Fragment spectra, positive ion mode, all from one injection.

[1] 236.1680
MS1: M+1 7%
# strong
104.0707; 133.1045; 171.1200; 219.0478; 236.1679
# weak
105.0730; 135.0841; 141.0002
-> Tentative formulas, best first: C11H26NO2S+ 0.89. The first would be C11H25NO2S as [M+H]+. Under C11H26NO2S+: peaks explained: 171.1200 C10H19S+, 135.0841 C6H15OS+, 133.1045 C7H17S+, 104.0707 C4H10NO2+. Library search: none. Retention 7.1 min. Collision energy 30.

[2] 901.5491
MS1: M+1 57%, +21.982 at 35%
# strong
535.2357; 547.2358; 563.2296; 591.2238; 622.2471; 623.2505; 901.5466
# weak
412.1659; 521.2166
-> Tentative composition C55H73N4O7+. Confidence 0.64. Retention 7.0 min. Collision energy 30.
Ranked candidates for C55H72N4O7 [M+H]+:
C=CC1=C(C)C2=NC1=CC1=NC(=C(CC)C1=CO)C=c1[nH]c3c(c1C)C(=O)C(O)(C(=O)OC)C=3C1=NC(=C2)C(C)C1CCC(=O)OCC=C(C)CCCC(C)CCCC(C)CCCC(C)C, p=50%
not listed, p=50%
Fragment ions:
412.1659 C25H22N3O3+
535.2357 C32H31N4O4+
547.2358 C33H31N4O4+
563.2296 C33H31N4O5+
591.2238 C34H31N4O6+
623.2505 C35H35N4O7+
901.5466 precursor

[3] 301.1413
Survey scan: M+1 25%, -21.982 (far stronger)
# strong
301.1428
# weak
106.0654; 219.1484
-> Composition C16H22NaO4+; not identified further. This ion alone may not settle the call. Retention 6.8 min. Collision energy 30.

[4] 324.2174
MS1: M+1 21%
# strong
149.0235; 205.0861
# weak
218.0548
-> [M+NH4]+ of C18H26O4; probably Dipentyl phthalate, CCCCCOC(=O)c1ccccc1C(=O)OCCCCC or a near isomer. Likely class: Benzene and substituted derivatives. This scan alone may not settle the call. Confidence 0.78. Retention 6.9 min. Collision energy 30.
Fragment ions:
149.0235 C8H5O3+ (loss of C10H25NO)

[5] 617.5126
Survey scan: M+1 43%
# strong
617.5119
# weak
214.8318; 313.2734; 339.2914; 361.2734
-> Composition C37H70NaO5+; not identified further. Retention 6.9 min. Collision energy 30.

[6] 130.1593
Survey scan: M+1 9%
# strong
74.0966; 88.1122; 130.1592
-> Composition C8H20N+; not identified further. Confidence 1.00. Retention 7.0 min. Collision energy 30.
Fragment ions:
74.0966 C4H12N+ (loss of C4H8)
88.1122 C5H14N+ (loss of C3H6)
130.1592 precursor

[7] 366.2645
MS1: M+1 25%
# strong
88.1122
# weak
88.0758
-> Tentative composition C21H36NO4+. Confidence 0.74. Retention 7.0 min. Collision energy 30.
Fragment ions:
88.0758 C4H10NO+
88.1122 C5H14N+

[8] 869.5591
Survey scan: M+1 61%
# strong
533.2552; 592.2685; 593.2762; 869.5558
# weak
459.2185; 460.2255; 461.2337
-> Tentative composition C55H73N4O5+. Confidence 0.51. Retention 6.8 min. Collision energy 30.
Ranked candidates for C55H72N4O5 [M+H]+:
C=Cc1c(C)c2cc3nc(c4c5[nH]c(cc6nc(cc1[nH]2)C(C)=C6CC)c(C)c5C(=O)C4C(=O)OC)C(CCC(=O)OCC=C(C)CCC=C(C)CCCC(C)CCCC(C)C)C3C (in silico), p=13%
not listed, p=87%
Fragment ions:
533.2552 C33H33N4O3+
592.2685 C35H36N4O5+•
593.2762 C35H37N4O5+
869.5558 precursor

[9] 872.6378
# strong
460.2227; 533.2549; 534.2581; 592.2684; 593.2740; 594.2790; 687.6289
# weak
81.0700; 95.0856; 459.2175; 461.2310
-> Tentative composition C48H91NO10P+. The spectrum may be mixed. Retention 6.9 min. Collision energy 30.

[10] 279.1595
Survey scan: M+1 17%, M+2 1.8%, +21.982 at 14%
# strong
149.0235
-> Tentatively Dibutyl phthalate, CCCCOC(=O)c1ccccc1C(=O)OCCCC or a related isomer (C16H22O4, [M+H]+). Likely class: Benzene and substituted derivatives. Confidence 0.61. Retention 6.9 min. Collision energy 30.
Ranked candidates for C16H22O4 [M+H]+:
Dibutyl phthalate, CCCCOC(=O)c1ccccc1C(=O)OCCCC, p=47%
Diisobutyl phthalate, CC(C)COC(=O)c1ccccc1C(=O)OCC(C)C, p=6%
Octyl hydrogen phthalate, CCCCCCCCOC(=O)c1ccccc1C(=O)O, p=5%
not listed, p=42%
Fragment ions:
149.0235 C8H5O3+ (loss of C8H18O)

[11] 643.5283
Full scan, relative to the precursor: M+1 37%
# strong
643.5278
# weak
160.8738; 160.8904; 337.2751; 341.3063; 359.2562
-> Likely formula C39H72O5 ([M+Na]+, ion C39H72NaO5+). Confidence 0.96. Retention 7.0 min. Collision energy 30.
Fragment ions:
337.2751 C21H37O3+
341.3063 C21H41O3+
359.2562 C21H36NaO3+
643.5278 precursor

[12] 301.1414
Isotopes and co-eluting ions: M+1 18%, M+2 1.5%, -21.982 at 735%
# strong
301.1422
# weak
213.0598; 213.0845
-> Tentative composition C16H22NaO4+. This scan alone may not settle the call. Retention 6.8 min. Collision energy 30.

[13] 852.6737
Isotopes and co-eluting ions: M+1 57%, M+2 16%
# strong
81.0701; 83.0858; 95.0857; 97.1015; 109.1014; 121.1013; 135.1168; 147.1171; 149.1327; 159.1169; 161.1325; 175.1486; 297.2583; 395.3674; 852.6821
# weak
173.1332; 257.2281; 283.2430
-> Low-mass fragments fit 173.1332 C13H17+, 161.1325 C12H17+, 159.1169 C12H15+, 149.1327 C11H17+, 147.1171 C11H15+, 135.1168 C10H15+, 121.1013 C9H13+, 109.1014 C8H13+, 97.1015 C7H13+, 95.0857 C7H11+, 83.0858 C6H11+, 81.0701 C6H9+. No formula scored well. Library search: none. Retention 6.9 min. Collision energy 30.

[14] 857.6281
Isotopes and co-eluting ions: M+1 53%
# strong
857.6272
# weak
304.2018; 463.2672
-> [M+Na]+ of C53H86O7; probably 18:3-Glc-Stigmasterol, CCC=CCC=CCC=CCCCCCCCC(=O)OCC1OC(OC2CCC3(C)C(=CCC4C3CCC3(C)C(C(C)C=CC(CC)C(C)C)CCC43)C2)C(O)C(O)C1O or a near isomer. Likely class: Steroids and steroid derivatives. This ion alone may not settle the call. Confidence 0.74. Retention 6.9 min. Collision energy 30.
Fragment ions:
463.2672 C24H40NaO7+
857.6272 precursor

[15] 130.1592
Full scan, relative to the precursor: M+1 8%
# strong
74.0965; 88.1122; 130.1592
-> Composition C8H20N+; not identified further. Confidence 1.00. Retention 6.9 min. Collision energy 30.
Fragment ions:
74.0965 C4H12N+ (loss of C4H8)
88.1122 C5H14N+ (loss of C3H6)
130.1592 precursor

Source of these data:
Source: Arabidopsis thaliana
Mass spectrometer: Thermo Q Exactive HF hybrid Orbitrap
Method: lipidomics, CSH C18, positive mode
Material: plant tissue
Data set: Arabidopsis Nit1 knockout metabolomics
Repository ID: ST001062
